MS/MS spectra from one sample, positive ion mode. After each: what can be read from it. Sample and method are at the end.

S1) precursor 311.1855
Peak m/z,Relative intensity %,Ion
103.0754,13,C5H11O2+
111.0441,4,
119.0492,4,C8H7O+
153.0547,9,C8H9O3+
181.0496,5,C9H9O4+
181.1223,3,
191.1067,5,C12H15O2+
199.0732,6,
209.1173,100,C12H17O3+
237.1123,80,C13H17O4+
255.1228,16,C13H19O5+
293.1751,6,C17H25O4+
311.1853,5,C17H27O5+ (precursor)
ID: Ion C17H27O5+, likely [M+H]+ of C17H26O5; structure open. Observed at 9.4 min.

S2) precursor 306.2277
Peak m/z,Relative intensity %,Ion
95.0856,6,C7H11+
99.0441,12,C5H7O2+
103.0391,6,C4H7O3+
103.0754,13,C5H11O2+
109.1013,18,C8H13+
119.0856,8,C9H11+
137.0962,10,C9H13O+
154.1228,6,C9H16NO+
177.1276,9,C12H17O+
181.1225,6,
199.1330,100,
213.1487,96,C12H21O3+
243.1587,9,C13H23O4+
274.2015,9,C14H28NO4+
ID: The ion is C15H32NO5+. Another ion of the same compound would help confirm this. Observed at 9.4 min.

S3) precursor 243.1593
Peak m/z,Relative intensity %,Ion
81.0702,7,C6H9+
93.0700,4,
95.0856,11,C7H11+
99.0442,7,C5H7O2+
109.1013,26,C8H13+
119.0856,8,C9H11+
137.0963,7,C9H13O+
183.1170,10,
197.1325,5,
199.1330,73,C11H19O3+
201.1277,6,
211.0576,6,
225.1283,9,
226.0814,100,
ID: Ion formula probably C13H23O4+. Observed at 9.4 min.

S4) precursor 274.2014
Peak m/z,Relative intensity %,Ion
81.0703,6,C6H9+
88.0758,27,
92.0706,15,
95.0855,12,C7H11+
109.1013,24,C8H13+
119.0857,7,C9H11+
137.0961,7,C9H13O+
153.1274,12,C10H17O+
154.1227,64,C9H16NO+
198.1499,8,C11H20NO2+
226.2533,100,
239.2013,11,
256.1434,6,
256.2640,16,
ID: The ion is C14H28NO4+. Observed at 9.4 min.

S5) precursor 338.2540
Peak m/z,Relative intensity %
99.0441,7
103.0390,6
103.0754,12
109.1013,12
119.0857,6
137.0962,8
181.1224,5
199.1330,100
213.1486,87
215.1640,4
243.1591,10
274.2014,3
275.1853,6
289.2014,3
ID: Ion C16H36NO6+, likely [M+NH4]+ of C16H32O6; structure open. Some main peaks are unassigned, so the spectrum may be mixed. Observed at 9.4 min.

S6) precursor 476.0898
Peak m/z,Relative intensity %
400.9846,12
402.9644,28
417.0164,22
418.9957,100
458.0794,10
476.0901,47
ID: Neutral losses: H2O to 458.0794, C3H9N to 417.0164. Observed at 9.4 min.

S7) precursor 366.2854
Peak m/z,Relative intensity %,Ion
105.0700,15,C8H9+
109.1013,15,C8H13+
121.0649,30,C8H9O+
122.0682,17,
147.1170,16,C11H15+
154.1228,15,C9H16NO+
172.1335,16,C9H18NO2+
175.1120,83,C12H15O+
176.1153,100,
193.1225,80,C12H17O2+
194.1259,98,
199.1326,23,C11H19O3+
213.1481,15,
331.1904,17,
ID: Ion formula probably C18H40NO6+. Another ion of the same compound would help confirm this. Observed at 9.4 min.

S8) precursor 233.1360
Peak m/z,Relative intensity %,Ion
133.1013,14,
145.1013,11,C11H13+
163.0577,28,C10H11S+
163.1119,15,
173.1326,83,C13H17+
177.0734,30,C11H13S+
187.1483,10,C14H19+
191.0891,34,C12H15S+
191.1431,100,
200.1561,31,C15H20+•
204.0969,17,C13H16S+•
205.1047,59,C13H17S+
215.1433,14,
233.1355,44,C15H21S+ (precursor)
ID: Ion formula probably C15H21S+. Another ion of the same compound would help confirm this. Observed at 9.4 min.

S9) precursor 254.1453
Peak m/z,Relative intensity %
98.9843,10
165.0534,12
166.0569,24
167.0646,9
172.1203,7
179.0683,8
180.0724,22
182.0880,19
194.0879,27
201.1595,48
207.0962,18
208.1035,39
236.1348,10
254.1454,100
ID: Neutral losses: H2O to 236.1348, C2H6O to 208.1035. Observed at 9.4 min.

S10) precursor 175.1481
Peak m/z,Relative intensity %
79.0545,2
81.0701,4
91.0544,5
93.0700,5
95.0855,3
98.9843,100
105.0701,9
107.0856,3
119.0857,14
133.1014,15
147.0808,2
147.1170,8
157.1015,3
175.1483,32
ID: The ion is C13H19+. Possibly formed in the source. Some main peaks are unassigned, so the spectrum may be mixed. Observed at 9.4 min.

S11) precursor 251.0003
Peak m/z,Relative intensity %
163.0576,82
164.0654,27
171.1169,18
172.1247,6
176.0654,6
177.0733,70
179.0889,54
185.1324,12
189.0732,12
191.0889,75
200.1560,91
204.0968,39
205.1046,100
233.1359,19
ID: Ion C6H14Cl2O4P+, likely [M+H]+ of C6H13Cl2O4P; structure open. Some main peaks are unassigned, so the spectrum may be mixed. Observed at 9.4 min.

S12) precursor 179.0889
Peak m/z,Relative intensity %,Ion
93.0700,5,C7H9+
95.0856,5,C7H11+
105.0700,9,C8H9+
107.0857,6,C8H11+
119.0857,8,C9H11+
123.0805,6,
131.0856,6,C10H11+
133.1013,25,
137.0962,14,
146.1091,5,
149.0421,8,C9H9S+
161.0964,11,
164.0656,100,C10H12S+•
179.0891,62,C11H15S+ (precursor)
ID: Ion formula probably C11H15S+. Observed at 9.5 min.

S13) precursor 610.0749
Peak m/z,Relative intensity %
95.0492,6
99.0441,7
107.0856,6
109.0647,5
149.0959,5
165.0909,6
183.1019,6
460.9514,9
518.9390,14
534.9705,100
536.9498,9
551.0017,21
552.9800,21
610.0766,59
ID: Tentative formulas, best first: C17H24NO23+ 0.37. Neutral losses: C3H9N to 551.0017. Fragments with one fitting formula: 149.0959 C10H13O+, 109.0647 C7H9O+, 107.0856 C8H11+, 99.0441 C5H7O2+, 95.0492 C6H7O+. Observed at 9.5 min.

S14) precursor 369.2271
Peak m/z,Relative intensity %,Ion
81.0701,19,C6H9+
93.0700,25,C7H9+
95.0856,17,C7H11+
107.0855,23,C8H11+
109.1013,17,C8H13+
121.0649,30,C8H9O+
133.1013,25,
137.0599,15,C8H9O2+
137.0962,29,C9H13O+
151.1119,21,C10H15O+
161.0963,27,C11H13O+
179.1068,71,C11H15O2+
197.1173,100,C11H17O3+
334.2098,17,
ID: Ion C20H33O6+, likely [M+H]+ of C20H32O6; structure open. Observed at 9.5 min.

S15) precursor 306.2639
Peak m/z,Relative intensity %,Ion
95.0857,12,C7H11+
99.0440,8,C5H7O2+
107.0858,6,C8H11+
109.1013,13,C8H13+
121.1012,6,
145.1225,100,C8H17O2+
177.1277,8,
179.1434,9,
180.1467,10,
189.0911,9,
199.1329,7,
213.1492,8,
271.1700,10,
289.1829,8,
ID: Ion formula probably C16H36NO4+. This scan alone may not settle the call. Observed at 9.5 min.

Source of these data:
Source given for the study: environmental samples
MS platform: Q Exactive
Study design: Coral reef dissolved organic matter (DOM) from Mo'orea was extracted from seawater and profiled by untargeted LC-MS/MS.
Material: seawater DOM (PPL extract)
Setting: coral reef, Mo'orea
Method: Q Exactive LC-MS/MS, PPL extract
Title: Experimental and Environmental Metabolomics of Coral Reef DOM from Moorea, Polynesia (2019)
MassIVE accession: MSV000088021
